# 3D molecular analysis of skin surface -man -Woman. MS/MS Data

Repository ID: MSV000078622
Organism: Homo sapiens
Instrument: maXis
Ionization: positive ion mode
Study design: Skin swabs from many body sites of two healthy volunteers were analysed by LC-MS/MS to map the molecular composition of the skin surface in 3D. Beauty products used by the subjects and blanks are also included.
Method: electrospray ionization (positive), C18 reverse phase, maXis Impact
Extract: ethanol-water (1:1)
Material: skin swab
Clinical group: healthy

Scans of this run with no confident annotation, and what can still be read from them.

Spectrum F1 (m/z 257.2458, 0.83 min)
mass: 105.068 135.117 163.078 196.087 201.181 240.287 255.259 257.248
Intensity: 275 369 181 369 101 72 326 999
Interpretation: Best ion formula, uncertain: C16H33O2+.

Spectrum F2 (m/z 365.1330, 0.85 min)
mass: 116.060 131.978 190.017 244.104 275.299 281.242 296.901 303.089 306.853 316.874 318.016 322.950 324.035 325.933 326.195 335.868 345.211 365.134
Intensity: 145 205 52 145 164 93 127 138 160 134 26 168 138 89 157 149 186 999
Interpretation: Best ion formula, uncertain: C20H22NaO5+. Another ion of the same compound would help confirm this. Much of the strong signal is not assigned to this ion.

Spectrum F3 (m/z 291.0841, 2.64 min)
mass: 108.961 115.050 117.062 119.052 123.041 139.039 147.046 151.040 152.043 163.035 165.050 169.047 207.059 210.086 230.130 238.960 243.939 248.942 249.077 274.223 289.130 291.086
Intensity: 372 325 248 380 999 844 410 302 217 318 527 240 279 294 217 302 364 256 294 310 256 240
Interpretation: Likely formula C15H14O6 ([M+H]+, ion C15H15O6+). Much of the strong signal is not assigned to this ion.

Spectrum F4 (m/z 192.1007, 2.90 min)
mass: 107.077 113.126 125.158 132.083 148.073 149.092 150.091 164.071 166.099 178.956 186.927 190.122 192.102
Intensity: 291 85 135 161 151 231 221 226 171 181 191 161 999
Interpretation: Best ion formula, uncertain: C11H14NO2+. May be an in-source fragment.

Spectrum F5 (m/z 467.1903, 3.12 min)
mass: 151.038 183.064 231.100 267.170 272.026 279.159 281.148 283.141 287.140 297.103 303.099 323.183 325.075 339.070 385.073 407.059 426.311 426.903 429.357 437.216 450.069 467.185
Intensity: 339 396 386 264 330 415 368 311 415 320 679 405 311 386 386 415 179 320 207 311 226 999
ion: - - - [C17H24NaO+] - - - [C11H23O8+] - - - - - [C13H16NaO9+] - - - - - - - [precursor]
Interpretation: Best ion formula, uncertain: C21H32NaO10+. Another ion of the same compound would help confirm this.

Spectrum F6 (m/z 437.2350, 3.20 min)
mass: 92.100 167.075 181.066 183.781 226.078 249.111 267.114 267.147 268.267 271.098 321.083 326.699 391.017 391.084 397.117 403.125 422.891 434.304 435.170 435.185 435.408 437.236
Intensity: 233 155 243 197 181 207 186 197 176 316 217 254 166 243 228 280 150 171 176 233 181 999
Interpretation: Best ion formula, uncertain: C18H38NaO10+. Another ion of the same compound would help confirm this. Much of the strong signal is not assigned to this ion.

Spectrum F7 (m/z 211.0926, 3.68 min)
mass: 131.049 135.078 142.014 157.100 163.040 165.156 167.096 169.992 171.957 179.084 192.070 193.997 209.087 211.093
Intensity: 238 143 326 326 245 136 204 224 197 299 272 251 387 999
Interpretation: Best ion formula, uncertain: C9H16NaO4+. Another ion of the same compound would help confirm this. Much of the strong signal is not assigned to this ion.

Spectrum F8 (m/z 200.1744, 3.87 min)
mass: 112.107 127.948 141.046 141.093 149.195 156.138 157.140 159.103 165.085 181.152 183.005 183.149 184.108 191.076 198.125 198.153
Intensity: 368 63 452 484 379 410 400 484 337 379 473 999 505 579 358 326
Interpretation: Ion formula C10H22N3O+; adduct and structure open. This scan alone may not settle the call. Much of the strong signal is not assigned to this ion.

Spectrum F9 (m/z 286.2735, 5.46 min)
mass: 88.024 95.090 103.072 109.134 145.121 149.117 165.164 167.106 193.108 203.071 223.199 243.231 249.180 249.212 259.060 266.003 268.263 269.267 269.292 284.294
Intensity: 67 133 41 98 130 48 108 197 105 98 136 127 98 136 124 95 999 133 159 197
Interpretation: Best ion formula, uncertain: C17H36NO2+.

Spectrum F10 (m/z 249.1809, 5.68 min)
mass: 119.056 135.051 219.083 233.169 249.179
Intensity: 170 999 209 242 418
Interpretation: Best ion formula, uncertain: C14H26NaO2+. Another ion of the same compound would help confirm this. Much of the strong signal is not assigned to this ion.

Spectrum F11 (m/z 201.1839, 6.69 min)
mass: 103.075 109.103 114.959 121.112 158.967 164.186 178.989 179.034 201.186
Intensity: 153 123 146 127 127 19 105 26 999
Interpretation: Best ion formula, uncertain: C12H25O2+. This scan alone may not settle the call.

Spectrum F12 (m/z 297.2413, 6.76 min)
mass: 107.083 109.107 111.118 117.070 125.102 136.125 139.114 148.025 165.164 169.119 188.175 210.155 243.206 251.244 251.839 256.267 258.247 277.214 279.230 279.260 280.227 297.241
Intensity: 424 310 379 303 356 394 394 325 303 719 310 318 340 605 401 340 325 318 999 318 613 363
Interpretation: Best ion formula, uncertain: C18H33O3+. This scan alone may not settle the call. Much of the strong signal is not assigned to this ion.

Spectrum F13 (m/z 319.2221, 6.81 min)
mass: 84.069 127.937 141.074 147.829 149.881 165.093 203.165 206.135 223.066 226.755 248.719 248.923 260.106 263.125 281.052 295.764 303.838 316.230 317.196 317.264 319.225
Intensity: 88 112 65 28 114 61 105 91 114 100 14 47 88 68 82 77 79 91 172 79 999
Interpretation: Best ion formula, uncertain: C18H32NaO3+. Another ion of the same compound would help confirm this.

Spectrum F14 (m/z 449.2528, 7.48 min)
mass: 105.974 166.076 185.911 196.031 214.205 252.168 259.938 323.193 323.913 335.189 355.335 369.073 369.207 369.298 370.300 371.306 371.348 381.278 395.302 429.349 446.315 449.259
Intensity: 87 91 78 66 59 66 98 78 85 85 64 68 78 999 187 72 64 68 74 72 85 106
ion: - - - - - - - - - [C16H31O5S+] - - - [C20H42NaO4+ (SO3 lost)] - - - - - - - [precursor]
Interpretation: Best ion formula, uncertain: C20H42NaO7S+.
Structure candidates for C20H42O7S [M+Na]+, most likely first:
- 2-[2-(2-tetradecoxyethoxy)ethoxy]ethyl hydrogen sulfate, CCCCCCCCCCCCCCOCCOCCOCCOS(=O)(=O)O, p=38%
- other, p=62%

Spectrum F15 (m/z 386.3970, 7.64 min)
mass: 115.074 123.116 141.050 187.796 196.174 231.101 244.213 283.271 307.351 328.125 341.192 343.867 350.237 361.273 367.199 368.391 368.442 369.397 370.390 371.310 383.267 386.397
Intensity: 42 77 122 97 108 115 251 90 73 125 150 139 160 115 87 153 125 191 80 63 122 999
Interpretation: Best ion formula, uncertain: C24H52NO2+. This scan alone may not settle the call.
